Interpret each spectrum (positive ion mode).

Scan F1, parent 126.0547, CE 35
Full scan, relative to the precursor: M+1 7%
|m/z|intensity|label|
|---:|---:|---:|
|53.0383|10|C4H5+ loss of C2H3NO2|
|53.0397|2||
|54.0336|6|C3H4N+ loss of C3H4O2|
|55.0540|4|C4H7+ loss of C2HNO2|
|56.0492|5|C3H6N+ loss of C3H2O2|
|56.0509|1||
|56.9645|14||
|57.0331|2|C3H5O+ loss of C3H3NO|
|70.0649|4|C4H8N+ loss of C2O2|
|71.0124|6|C3H3O2+ loss of C3H5N|
|80.0491|6|C5H6N+ loss of CH2O2|
|81.0332|10|C5H5O+ loss of CH3NO|
|84.9593|19||
|98.0596|2|C5H8NO+ loss of CO|
|102.9697|7||
|103.0189|1||
|108.0439|6|C6H6NO+ loss of H2O|
|120.8869|2||
|120.9802|5||
|122.1581|2||
|126.0545|100|C6H8NO2+ (precursor)|
Call: Likely formula C6H7NO2 ([M+H]+, ion C6H8NO2+). Estimated probability 0.80. RT 497 s.
Chance of each structure for C6H7NO2 [M+H]+: 0.09 7-methyl-4H-1,4-oxazepin-5-one, CC1=CC(=O)NC=CO1 | 0.06 2-methyl-4H-1,4-oxazepin-5-one, CC1=CNC(=O)C=CO1 | 0.04 Cc1occc(=O)c1N (in silico) | 0.03 2-methyl-1,4-oxazepin-6-ol, CC1=CN=CC(O)=CO1 | 0.03 Cc1c(N)occc1=O (in silico) | 0.75 other

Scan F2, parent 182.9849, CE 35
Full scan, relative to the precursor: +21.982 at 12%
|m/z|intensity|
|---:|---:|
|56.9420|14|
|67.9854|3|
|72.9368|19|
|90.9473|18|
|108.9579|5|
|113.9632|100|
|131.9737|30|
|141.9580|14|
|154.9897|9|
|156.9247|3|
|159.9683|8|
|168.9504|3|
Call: Likely inorganic or metal-containing ion. Estimated probability 0.80. RT 497 s.

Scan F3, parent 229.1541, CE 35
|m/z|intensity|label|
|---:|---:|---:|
|53.9927|7||
|59.9179|7||
|66.0304|7||
|70.0648|39|C4H8N+|
|100.9322|9||
|104.0098|7||
|116.0635|7||
|142.0858|32|C7H12NO2+ loss of C4H9NO|
|229.1541|100|C11H21N2O3+ (precursor)|
Call: Best ion formula, uncertain: C11H21N2O3+. Estimated probability 0.71. RT 496 s.
Chance of each structure for C11H20N2O3 [M+H]+: 0.09 CC(C)NC(=O)C1CCCN1C(=O)C(C)O | 0.03 Pro-ile, CCC(C)C(NC(=O)C1CCCN1)C(=O)O | 0.88 other

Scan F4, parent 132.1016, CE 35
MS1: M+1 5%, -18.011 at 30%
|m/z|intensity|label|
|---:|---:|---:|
|55.0640|4||
|69.0697|6|C5H9+ loss of CH5NO2|
|72.0806|5|C4H10N+ loss of C2H4O2|
|75.0106|3||
|86.0960|100|C5H12N+ loss of CH2O2|
|132.1017|5|C6H14NO2+ (precursor)|
Call: Tentatively Leucine, CC(C)CC(N)C(=O)O or a related isomer (C6H13NO2, [M+H]+). Class: Carboxylic acids and derivatives. Estimated probability 0.55. RT 498 s.
Chance of each structure for C6H13NO2 [M+H]+: 0.55 Leucine, CC(C)CC(N)C(=O)O | 0.09 Isoleucine, CCC(C)C(N)C(=O)O | 0.36 other

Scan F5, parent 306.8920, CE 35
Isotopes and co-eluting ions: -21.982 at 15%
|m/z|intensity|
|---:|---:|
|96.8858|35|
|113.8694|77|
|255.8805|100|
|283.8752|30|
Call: Likely inorganic or metal-containing ion. Estimated probability 0.80. RT 497 s.

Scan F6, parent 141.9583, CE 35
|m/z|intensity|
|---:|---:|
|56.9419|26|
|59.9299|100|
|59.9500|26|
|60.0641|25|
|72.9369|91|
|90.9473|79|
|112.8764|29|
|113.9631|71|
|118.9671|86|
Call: Likely inorganic or metal-containing ion. Estimated probability 0.80. RT 498 s.

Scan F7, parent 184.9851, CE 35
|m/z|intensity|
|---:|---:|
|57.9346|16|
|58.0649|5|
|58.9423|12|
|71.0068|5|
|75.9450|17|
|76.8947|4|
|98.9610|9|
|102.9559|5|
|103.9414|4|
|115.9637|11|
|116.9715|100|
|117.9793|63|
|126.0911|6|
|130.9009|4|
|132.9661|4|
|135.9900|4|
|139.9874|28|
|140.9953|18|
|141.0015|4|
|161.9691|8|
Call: Likely inorganic or metal-containing ion. Estimated probability 0.80. RT 496 s.

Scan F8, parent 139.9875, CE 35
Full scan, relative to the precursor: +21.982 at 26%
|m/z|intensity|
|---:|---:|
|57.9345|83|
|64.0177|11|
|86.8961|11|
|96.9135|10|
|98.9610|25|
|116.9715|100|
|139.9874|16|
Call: Likely inorganic or metal-containing ion. Estimated probability 0.80. RT 496 s.

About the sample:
Organism or sample type: Homo sapiens
MS platform: Obitrap ID-X Tribrid
Material: tibial bone
Clinical group: deceased body donor
Decomposition stage: Fresh
Method: HILIC, positive ESI, metabolomics
Time: 2-10 days (fresh, pre-placement)
Dataset: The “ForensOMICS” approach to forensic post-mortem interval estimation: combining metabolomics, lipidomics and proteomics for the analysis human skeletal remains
